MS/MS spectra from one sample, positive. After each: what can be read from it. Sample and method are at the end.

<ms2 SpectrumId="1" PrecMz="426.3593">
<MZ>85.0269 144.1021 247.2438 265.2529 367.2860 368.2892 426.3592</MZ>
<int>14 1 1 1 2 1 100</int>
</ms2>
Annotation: The ion is C25H48NO4+. A better scan would help confirm this. Observed at 8.2 min.

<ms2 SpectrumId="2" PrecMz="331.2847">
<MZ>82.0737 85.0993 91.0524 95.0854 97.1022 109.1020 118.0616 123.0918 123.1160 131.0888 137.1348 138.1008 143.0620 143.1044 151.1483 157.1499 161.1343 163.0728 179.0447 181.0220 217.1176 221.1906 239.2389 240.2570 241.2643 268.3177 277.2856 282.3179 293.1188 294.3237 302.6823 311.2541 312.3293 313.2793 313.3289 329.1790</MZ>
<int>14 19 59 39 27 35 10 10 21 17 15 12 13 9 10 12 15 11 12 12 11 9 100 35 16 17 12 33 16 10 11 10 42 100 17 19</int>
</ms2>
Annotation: The ion is C19H39O4+. Much of the strong signal is not assigned to this ion. Observed at 8.2 min.

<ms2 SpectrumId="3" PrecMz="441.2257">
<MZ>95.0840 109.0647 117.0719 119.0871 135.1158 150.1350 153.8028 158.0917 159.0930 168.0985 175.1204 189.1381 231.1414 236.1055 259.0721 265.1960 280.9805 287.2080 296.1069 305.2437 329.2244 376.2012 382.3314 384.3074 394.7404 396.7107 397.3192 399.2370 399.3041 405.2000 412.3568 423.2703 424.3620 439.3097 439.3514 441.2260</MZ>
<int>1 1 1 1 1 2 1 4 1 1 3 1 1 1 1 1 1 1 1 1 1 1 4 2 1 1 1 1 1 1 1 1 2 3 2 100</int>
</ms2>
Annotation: Best ion formula, uncertain: C24H34NaO6+. A better scan would help confirm this. Observed at 8.1 min.

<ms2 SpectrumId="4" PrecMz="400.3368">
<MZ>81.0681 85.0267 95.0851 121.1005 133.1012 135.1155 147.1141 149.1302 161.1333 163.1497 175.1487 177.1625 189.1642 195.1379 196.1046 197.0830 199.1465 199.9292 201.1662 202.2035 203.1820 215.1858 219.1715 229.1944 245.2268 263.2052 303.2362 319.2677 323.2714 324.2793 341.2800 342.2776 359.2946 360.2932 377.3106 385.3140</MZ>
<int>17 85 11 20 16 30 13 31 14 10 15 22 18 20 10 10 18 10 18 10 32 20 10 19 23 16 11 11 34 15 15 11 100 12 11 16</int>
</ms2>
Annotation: By mass alone: 161.1333 C12H17+, 133.1012 C10H13+, 121.1005 C9H13+, 95.0851 C7H11+. No confident formula. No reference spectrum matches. Observed at 8.1 min.

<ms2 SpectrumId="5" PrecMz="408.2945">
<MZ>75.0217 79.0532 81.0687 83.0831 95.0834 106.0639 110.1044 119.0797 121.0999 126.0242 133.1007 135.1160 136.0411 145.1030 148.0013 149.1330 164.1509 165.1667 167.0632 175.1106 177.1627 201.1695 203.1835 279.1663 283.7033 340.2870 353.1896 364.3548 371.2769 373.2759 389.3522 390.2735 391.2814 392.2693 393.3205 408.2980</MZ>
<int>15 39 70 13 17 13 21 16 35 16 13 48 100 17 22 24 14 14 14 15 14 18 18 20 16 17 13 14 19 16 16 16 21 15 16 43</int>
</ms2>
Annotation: The ion is C24H42NO2S+. A better scan would help confirm this. Much of the strong signal is not assigned to this ion. Observed at 8.2 min.

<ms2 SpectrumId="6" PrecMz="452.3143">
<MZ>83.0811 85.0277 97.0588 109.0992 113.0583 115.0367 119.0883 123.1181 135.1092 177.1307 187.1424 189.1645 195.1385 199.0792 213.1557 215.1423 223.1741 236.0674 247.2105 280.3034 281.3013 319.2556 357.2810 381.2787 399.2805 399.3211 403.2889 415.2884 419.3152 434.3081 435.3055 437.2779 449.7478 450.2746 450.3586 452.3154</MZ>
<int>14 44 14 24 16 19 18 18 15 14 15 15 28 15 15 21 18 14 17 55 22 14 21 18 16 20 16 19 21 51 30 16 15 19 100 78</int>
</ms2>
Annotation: Best ion formula, uncertain: C22H47NO6P+. A better scan would help confirm this. Observed at 8.1 min.

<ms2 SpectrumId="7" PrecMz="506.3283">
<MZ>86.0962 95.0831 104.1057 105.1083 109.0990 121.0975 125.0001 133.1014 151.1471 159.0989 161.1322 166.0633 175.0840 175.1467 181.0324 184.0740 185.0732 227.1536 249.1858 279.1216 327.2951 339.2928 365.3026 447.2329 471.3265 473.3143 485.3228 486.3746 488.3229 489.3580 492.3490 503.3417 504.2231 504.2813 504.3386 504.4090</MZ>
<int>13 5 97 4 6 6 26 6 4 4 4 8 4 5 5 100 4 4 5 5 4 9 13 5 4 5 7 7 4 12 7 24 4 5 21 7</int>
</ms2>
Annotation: The ion is C25H49NO7P+. A better scan would help confirm this. Observed at 8.0 min.

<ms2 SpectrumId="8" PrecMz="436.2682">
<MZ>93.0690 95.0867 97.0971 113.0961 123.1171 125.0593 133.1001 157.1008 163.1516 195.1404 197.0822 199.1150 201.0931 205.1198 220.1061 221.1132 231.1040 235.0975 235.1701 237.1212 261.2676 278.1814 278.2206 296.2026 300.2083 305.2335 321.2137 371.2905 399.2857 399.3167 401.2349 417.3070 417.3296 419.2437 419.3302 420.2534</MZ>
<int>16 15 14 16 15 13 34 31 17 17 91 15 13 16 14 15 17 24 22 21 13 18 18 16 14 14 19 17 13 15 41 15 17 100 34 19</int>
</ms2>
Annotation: Best ion formula, uncertain: C24H38NO6+. A better scan would help confirm this. Observed at 8.1 min.

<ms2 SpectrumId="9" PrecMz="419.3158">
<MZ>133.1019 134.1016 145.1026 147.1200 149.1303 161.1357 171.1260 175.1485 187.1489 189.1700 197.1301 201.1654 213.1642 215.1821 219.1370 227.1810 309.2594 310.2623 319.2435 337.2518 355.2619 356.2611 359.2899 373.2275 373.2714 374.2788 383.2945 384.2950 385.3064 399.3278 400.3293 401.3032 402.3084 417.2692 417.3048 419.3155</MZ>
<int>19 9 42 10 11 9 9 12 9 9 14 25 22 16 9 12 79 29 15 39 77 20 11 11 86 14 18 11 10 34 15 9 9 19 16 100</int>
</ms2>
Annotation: The ion is C26H43O4+. A better scan would help confirm this. Observed at 8.2 min.

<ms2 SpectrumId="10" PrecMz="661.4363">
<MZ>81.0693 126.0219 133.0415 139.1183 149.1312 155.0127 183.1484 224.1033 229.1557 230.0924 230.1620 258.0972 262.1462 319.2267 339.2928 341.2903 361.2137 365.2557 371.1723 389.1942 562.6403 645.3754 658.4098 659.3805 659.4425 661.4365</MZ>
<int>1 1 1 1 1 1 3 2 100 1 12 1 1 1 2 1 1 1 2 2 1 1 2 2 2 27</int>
<assignment>"" "" "" "" "" "" "" "" "C11H21N2O3+" "" "" "" "" "" "" "" "" "" "" "" "" "" "" "" "" "C36H61N4O5S+ (precursor)"</assignment>
</ms2>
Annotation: Best ion formula, uncertain: C36H61N4O5S+. A better scan would help confirm this. Observed at 8.0 min.

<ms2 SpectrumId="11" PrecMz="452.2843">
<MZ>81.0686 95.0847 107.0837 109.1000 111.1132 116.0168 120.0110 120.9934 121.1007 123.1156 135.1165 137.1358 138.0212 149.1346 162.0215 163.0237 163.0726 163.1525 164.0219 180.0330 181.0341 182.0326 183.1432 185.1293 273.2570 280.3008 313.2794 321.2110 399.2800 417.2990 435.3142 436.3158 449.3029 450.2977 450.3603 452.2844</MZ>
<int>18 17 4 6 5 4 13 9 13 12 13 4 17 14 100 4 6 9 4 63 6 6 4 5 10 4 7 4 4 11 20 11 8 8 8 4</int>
<assignment>"" "C7H11+" "" "" "" "" "C3H6NO2S+" "" "C9H13+" "" "C10H15+" "" "C3H8NO3S+" "" "C5H8NO3S+" "" "" "" "" "C5H10NO4S+" "" "" "" "" "C20H33+" "C19H38N+" "" "C16H33O4S+" "" "" "" "" "" "" "" "C25H42NO4S+ (precursor)"</assignment>
</ms2>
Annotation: Best ion formula, uncertain: C25H42NO4S+. A better scan would help confirm this. Observed at 8.2 min.

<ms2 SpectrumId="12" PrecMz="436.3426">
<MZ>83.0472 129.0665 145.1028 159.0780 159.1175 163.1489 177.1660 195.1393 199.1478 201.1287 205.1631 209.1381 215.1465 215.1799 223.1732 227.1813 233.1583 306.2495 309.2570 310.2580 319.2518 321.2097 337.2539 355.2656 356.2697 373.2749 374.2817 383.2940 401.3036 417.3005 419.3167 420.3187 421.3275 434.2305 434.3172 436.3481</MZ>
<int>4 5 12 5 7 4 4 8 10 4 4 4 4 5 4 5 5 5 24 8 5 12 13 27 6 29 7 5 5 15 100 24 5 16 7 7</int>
<assignment>"" "" "" "" "C12H15+" "C12H19+" "" "" "C15H19+" "" "" "" "" "C16H23+" "" "" "" "" "C23H33+" "" "" "" "C24H33O+ loss of C2H13NO3" "" "" "C24H37O3+ loss of C2H9NO" "" "C26H39O2+ loss of 2 H2O + NH3" "C26H41O3+ loss of H2O + NH3" "" "C26H43O4+ loss of NH3" "" "" "" "" ""</assignment>
</ms2>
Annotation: C26H46NO4+; most likely C26H42O4 as [M+NH4]+. No structure assigned. A better scan would help confirm this. Observed at 8.2 min.
Chance of each structure for C26H42O4 [M+NH4]+: CCOC(=O)CCC(C)C1CCC2C3CCC4CC(O)CCC4(C)C3CC(=O)C12C (in silico) 0.17; CC(=O)OC1CCC2(C)C(CCC3C2CCC2(C)C(C(C)CCC(=O)O)CCC32)C1 0.08; none of these 0.75

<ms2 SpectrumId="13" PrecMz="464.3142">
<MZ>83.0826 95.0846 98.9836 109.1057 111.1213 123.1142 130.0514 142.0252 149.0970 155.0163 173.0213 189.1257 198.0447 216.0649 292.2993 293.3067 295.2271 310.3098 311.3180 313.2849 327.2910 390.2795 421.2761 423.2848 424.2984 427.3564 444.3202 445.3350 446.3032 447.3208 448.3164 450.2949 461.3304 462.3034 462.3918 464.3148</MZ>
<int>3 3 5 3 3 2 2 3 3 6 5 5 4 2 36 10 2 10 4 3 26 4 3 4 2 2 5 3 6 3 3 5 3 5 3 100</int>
<assignment>"" "" "H4O4P+" "" "" "" "" "" "C10H13O+" "" "C3H10O6P+" "" "C9H11O3P+•" "" "C20H38N+" "" "C18H31O3+" "C20H40NO+" "" "" "C20H39O3+" "" "" "" "" "" "" "" "C23H45NO5P+ loss of H2O" "" "" "" "" "" "" "C23H47NO6P+ (precursor)"</assignment>
</ms2>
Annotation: A weak lead: LPE O-18:2, C23H46NO6P, [M+H]+. Observed at 8.0 min.

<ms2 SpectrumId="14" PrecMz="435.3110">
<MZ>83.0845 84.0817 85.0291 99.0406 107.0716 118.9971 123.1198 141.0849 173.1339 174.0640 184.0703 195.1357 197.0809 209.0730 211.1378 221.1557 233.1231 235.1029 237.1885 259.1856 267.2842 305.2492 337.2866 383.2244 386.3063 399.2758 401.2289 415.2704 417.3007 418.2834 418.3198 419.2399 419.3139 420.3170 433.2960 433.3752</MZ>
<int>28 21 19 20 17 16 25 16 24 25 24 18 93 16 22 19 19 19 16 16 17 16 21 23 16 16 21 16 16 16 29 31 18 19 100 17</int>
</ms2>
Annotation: Losses from the precursor: NH3 to 418.2834, H2O to 417.3007. By mass alone: 85.0291 C4H5O2+, 84.0817 C5H10N+. Possible markers: 84.0817 (lysine or pipecolate immonium). No confident formula. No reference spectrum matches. Observed at 8.1 min.

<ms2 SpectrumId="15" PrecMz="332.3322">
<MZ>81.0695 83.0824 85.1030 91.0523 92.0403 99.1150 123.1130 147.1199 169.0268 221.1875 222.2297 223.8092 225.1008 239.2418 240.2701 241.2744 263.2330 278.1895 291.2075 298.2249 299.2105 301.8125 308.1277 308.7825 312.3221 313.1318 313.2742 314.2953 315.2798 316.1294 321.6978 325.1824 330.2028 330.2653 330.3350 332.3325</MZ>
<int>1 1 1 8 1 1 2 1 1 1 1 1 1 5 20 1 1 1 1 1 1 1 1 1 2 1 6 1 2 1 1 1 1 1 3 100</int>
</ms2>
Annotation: [M]+ of C23H42N; a weak lead is Benzyl-dimethyl-tetradecylammonium, CCCCCCCCCCCCCC[N+](C)(C)Cc1ccccc1 or something close to it. Observed at 8.3 min.

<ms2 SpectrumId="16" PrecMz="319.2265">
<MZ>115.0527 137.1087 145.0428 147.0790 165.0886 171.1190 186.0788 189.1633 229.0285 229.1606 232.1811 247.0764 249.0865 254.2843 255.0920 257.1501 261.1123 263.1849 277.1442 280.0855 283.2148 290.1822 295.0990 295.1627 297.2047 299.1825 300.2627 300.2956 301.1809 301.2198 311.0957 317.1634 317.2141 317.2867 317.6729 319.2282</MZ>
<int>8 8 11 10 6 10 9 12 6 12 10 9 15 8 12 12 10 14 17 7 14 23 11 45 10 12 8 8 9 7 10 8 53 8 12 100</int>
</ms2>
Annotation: Best ion formula, uncertain: C20H31O3+. A better scan would help confirm this. Observed at 8.2 min.

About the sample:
Source: Mus musculus
Mass spectrometer: maXis
Preparation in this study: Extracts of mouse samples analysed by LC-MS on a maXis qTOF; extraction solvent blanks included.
Project: Steatohepatitis progresses to cancer via immunosuppression of HCC
